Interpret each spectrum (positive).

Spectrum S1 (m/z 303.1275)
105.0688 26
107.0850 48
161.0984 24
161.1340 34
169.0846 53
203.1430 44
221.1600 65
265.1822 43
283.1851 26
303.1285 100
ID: Fragments with one fitting formula: 107.0850 C8H11+. No confident formula. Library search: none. Retention time: 226 s.

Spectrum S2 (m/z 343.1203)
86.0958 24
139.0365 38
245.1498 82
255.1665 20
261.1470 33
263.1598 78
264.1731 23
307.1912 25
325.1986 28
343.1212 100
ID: Fragments with one fitting formula: 86.0958 C5H12N+. Commonly read as 86.0958 (leucine or isoleucine immonium), though other structures fit. No confident formula. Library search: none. Retention time: 225 s.

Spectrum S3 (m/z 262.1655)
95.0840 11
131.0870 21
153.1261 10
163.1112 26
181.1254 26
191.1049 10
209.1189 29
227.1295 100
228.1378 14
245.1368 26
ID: The ion is C12H24NO5+. This scan alone may not settle the call. Retention time: 217 s.

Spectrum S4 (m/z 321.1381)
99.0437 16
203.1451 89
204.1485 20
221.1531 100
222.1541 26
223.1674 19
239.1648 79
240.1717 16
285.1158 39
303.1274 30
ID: Precursor loses H2O to 303.1274, 2 H2O to 285.1158. Candidate ion formulas, none certain: C14H25O6S+ (score 0.11, explains 64%). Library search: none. Retention time: 221 s.

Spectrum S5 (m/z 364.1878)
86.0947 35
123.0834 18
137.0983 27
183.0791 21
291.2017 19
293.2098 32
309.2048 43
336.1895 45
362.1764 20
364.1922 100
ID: No confident formula. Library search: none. Retention time: 213 s.

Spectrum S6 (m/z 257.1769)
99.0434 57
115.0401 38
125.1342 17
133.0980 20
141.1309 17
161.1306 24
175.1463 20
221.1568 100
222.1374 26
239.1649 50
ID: Precursor loses H2O to 239.1649, C5H8O4 to 125.1342. Best ion formula, uncertain: C14H25O4+. Another ion of the same compound would help confirm this. Some main peaks are unassigned, so the spectrum may be mixed. Retention time: 210 s.

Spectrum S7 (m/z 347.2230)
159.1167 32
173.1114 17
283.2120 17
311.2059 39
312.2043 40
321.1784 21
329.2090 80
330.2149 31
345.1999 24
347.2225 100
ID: Fragments: 329.2090 C21H29O3+, 159.1167 C12H15+. The ion is C21H31O4+. Retention time: 215 s.

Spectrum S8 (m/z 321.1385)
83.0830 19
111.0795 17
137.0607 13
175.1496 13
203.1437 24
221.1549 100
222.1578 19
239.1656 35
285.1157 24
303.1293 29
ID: Precursor loses 2 H2O to 285.1157. Fragments with one fitting formula: 137.0607 C8H9O2+. No confident formula. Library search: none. Retention time: 222 s.

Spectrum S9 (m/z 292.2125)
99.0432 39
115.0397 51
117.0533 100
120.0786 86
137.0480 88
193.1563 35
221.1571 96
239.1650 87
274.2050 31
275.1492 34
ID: Main product ions: 239.1650 C14H23O3+, 115.0397 C5H7O3+, 99.0432 C5H7O2+. The ion is C14H30NO5+. Retention time: 211 s.

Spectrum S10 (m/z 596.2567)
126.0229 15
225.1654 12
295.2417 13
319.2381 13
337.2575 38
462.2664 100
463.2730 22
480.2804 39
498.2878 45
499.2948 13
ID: [M+H]+ of C26H45NO10S2; a weak lead is 3-Sulfocholyltaurine, CC(CCC(=O)NCCS(=O)(=O)O)C1CCC2C3C(O)CC4CC(OS(=O)(=O)O)CCC4(C)C3CC(O)C12C or something close to it. Likely class: Steroids and steroid derivatives. Retention time: 233 s.
Candidates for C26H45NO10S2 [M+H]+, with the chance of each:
  0.32 3-Sulfocholyltaurine, CC(CCC(=O)NCCS(=O)(=O)O)C1CCC2C3C(O)CC4CC(OS(=O)(=O)O)CCC4(C)C3CC(O)C12C
  0.07 CC(CCC(=O)NCCS(=O)(=O)O)C1CCC2C3C(OS(=O)(=O)O)CC4CC(O)CCC4(C)C3CC(O)C12C
  0.03 CC(CCC(=O)NCCS(=O)(=O)O)C1CCC2C3C(OS(=O)(=O)O)C(O)C4CC(O)CCC4(C)C3CCC12C
  0.58 other

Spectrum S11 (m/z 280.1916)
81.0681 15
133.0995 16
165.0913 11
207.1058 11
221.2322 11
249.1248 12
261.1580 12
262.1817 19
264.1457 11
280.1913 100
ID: Precursor loses H2O to 262.1817. Likely formula C16H25NO3 ([M+H]+, ion C16H26NO3+). Retention time: 218 s.

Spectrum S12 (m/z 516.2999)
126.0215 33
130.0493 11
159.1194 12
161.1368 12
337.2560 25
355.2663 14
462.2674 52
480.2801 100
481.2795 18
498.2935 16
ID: Precursor loses 2 H2O to 480.2801, 3 H2O to 462.2674. Fragments: 480.2801 C26H42NO5S+, 462.2674 C26H40NO4S+, 355.2663 C21H39O2S+, 337.2560 C21H37OS+, 161.1368 C9H21S+, 126.0215 C2H8NO3S+. Tentatively taurohyocholic acid, CC(CCC(=O)NCCS(=O)(=O)O)C1CCC2C3C(O)C(O)C4CC(O)CCC4(C)C3CCC12C (C26H45NO7S, [M+H]+). Retention time: 236 s.
Candidates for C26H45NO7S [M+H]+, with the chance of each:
  0.53 taurohyocholic acid, CC(CCC(=O)NCCS(=O)(=O)O)C1CCC2C3C(O)C(O)C4CC(O)CCC4(C)C3CCC12C
  0.07 CC(CCC(=O)NCCS(=O)(=O)O)C1CCC2C3CC(O)C4CC(O)CCC4(C)C3CC(O)C12C
  0.05 CC(CCC(=O)NCCS(=O)(=O)O)C1CCC2C3(O)CCC4CC(O)CCC4(C)C3CC(O)C12C
  0.35 other

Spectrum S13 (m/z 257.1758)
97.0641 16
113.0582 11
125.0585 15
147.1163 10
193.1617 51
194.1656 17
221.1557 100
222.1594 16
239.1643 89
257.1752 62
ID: Precursor loses H2O to 239.1643. Best ion formula, uncertain: C14H25O4+. This scan alone may not settle the call. Retention time: 233 s.

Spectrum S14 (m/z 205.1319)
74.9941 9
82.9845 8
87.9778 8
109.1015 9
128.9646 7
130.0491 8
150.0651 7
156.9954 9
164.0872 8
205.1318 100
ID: Best ion formula, uncertain: C10H18N2NaO+. This scan alone may not settle the call. Retention time: 210 s.

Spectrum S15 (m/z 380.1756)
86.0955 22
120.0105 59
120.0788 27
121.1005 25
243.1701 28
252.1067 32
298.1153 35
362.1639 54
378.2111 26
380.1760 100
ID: Precursor loses H2O to 362.1639. Fragments with one fitting formula: 121.1005 C9H13+, 86.0955 C5H12N+. Commonly read as 86.0955 (leucine or isoleucine immonium), though other structures fit. No confident formula. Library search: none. Retention time: 212 s.

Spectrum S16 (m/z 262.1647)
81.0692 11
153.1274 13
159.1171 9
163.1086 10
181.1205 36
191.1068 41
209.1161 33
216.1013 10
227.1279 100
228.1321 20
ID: Precursor loses H2O + NH3 to 227.1279. The ion is C12H24NO5+. This scan alone may not settle the call. Retention time: 216 s.

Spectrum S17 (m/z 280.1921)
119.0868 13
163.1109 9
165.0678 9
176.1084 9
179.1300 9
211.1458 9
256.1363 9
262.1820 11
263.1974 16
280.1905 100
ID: Precursor loses H2O to 262.1820. Likely formula C16H25NO3 ([M+H]+, ion C16H26NO3+). Retention time: 217 s.

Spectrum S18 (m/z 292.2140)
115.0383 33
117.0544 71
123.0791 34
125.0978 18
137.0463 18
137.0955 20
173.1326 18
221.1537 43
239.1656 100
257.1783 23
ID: Tentatively the lipid FA 14:1;O3 (C14H26O5, [M+NH4]+). This scan alone may not settle the call. Retention time: 209 s.

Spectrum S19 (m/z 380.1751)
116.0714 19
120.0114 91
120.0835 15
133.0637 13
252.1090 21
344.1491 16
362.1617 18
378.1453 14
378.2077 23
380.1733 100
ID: Fragments with one fitting formula: 116.0714 C5H10NO2+. Candidate ion formulas, none certain: C16H30NO7S+ (score 0.54, explains 59%). If right, neutral C16H29NO7S, [M+H]+. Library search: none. Retention time: 212 s.

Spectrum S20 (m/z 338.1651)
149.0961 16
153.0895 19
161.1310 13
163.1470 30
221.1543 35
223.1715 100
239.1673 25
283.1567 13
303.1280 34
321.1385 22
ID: Precursor loses NH3 to 321.1385, H2O + NH3 to 303.1280. No confident formula. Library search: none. Retention time: 223 s.

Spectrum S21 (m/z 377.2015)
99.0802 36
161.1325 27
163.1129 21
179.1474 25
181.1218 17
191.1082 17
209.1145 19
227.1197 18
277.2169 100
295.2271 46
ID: Fragments with one fitting formula: 163.1129 C11H15O+, 161.1325 C12H17+. No confident formula. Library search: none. Retention time: 237 s.

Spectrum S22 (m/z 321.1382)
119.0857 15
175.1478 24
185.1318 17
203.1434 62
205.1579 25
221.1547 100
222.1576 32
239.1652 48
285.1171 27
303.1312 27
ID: Precursor loses 2 H2O to 285.1171. Fragments with one fitting formula: 119.0857 C9H11+. No confident formula. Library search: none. Retention time: 223 s.

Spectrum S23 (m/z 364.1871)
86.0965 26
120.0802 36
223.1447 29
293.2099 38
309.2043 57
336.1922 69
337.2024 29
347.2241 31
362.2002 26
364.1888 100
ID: Precursor loses CO to 336.1922. The ion is C18H26N3O5+. This scan alone may not settle the call. Retention time: 214 s.

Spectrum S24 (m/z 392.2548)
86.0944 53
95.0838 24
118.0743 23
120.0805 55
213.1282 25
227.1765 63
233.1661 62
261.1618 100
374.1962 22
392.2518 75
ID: Fragment formulas: 233.1661 C14H21N2O+, 227.1765 C12H23N2O2+, 213.1282 C15H17O+, 120.0805 C8H10N+. Best ion formula, uncertain: C21H34N3O4+. Retention time: 220 s.

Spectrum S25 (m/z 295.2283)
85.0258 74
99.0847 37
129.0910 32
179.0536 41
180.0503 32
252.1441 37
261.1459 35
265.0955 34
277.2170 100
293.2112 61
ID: Precursor loses H2O to 277.2170. Main product ions: 277.2170 C18H29O2+, 129.0910 C7H13O2+. The ion is C18H31O3+. Some main peaks are unassigned, so the spectrum may be mixed. Retention time: 231 s.

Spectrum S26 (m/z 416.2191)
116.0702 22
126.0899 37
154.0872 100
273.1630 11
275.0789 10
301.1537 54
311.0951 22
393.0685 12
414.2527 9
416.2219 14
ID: Best ion formula, uncertain: C22H30N3O5+. This scan alone may not settle the call. Retention time: 224 s.

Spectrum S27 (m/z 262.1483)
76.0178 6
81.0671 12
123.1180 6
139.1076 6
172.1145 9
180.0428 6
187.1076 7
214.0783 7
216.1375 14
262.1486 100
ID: No confident formula. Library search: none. Retention time: 211 s.

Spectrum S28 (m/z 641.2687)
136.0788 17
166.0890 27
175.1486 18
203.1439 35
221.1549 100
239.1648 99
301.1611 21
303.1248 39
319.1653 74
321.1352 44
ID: No confident formula. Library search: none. Retention time: 226 s.

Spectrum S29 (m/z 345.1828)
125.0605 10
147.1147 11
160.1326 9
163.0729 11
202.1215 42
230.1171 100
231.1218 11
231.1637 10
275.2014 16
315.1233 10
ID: Best ion formula, uncertain: C19H25N2O4+. Retention time: 234 s.

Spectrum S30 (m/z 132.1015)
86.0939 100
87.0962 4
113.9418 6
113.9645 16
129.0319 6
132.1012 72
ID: The ion is C6H14NO2+. May be an in-source fragment. Retention time: 223 s.

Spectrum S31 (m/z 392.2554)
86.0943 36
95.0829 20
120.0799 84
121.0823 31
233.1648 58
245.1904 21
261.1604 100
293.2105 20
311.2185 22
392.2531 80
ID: Assigned ions: 293.2105 C18H29O3+, 261.1604 C15H21N2O2+, 245.1904 C17H25O+, 233.1648 C14H21N2O+, 120.0799 C8H10N+. [M+H]+ of C21H33N3O4; a weak lead is Phe-Leu-Leu, CC(C)CC(NC(=O)C(CC(C)C)NC(=O)C(N)Cc1ccccc1)C(=O)O or something close to it. Retention time: 223 s.
Candidates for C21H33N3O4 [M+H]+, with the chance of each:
  0.08 Phe-Leu-Leu, CC(C)CC(NC(=O)C(CC(C)C)NC(=O)C(N)Cc1ccccc1)C(=O)O
  0.05 Phe-Ile-Leu, CCC(C)C(NC(=O)C(N)Cc1ccccc1)C(=O)NC(CC(C)C)C(=O)O
  0.87 other

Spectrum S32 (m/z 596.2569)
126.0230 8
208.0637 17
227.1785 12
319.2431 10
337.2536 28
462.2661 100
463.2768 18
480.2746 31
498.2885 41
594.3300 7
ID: [M+H]+ of C26H45NO10S2; a weak lead is 3-Sulfocholyltaurine, CC(CCC(=O)NCCS(=O)(=O)O)C1CCC2C3C(O)CC4CC(OS(=O)(=O)O)CCC4(C)C3CC(O)C12C or something close to it. Likely class: Steroids and steroid derivatives. Retention time: 232 s.
Candidates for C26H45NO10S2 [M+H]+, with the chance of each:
  0.32 3-Sulfocholyltaurine, CC(CCC(=O)NCCS(=O)(=O)O)C1CCC2C3C(O)CC4CC(OS(=O)(=O)O)CCC4(C)C3CC(O)C12C
  0.07 CC(CCC(=O)NCCS(=O)(=O)O)C1CCC2C3C(OS(=O)(=O)O)CC4CC(O)CCC4(C)C3CC(O)C12C
  0.03 CC(CCC(=O)NCCS(=O)(=O)O)C1CCC2C3C(OS(=O)(=O)O)C(O)C4CC(O)CCC4(C)C3CCC12C
  0.58 other

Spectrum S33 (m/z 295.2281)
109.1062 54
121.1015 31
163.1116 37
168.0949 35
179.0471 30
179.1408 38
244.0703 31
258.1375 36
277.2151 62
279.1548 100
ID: Fragment formulas: 277.2151 C18H29O2+, 163.1116 C11H15O+, 121.1015 C9H13+. Best ion formula, uncertain: C18H31O3+. Some main peaks are unassigned, so the spectrum may be mixed. Retention time: 237 s.

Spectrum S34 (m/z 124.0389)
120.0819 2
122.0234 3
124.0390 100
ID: The ion is C6H6NO2+. This scan alone may not settle the call. Retention time: 222 s.

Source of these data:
Organism: Mus musculus
Mass spectrometer: maXis
Sample: method: reverse phase C18, ESI positive, maXis Impact HD; material: feces; extract: ethanol-water (9:1); health: obese no IgA; treatment: high-fat diet; antibiotics: none; time: 11 months; strain: C57Bl/6; genotype: Iga knockout
Project: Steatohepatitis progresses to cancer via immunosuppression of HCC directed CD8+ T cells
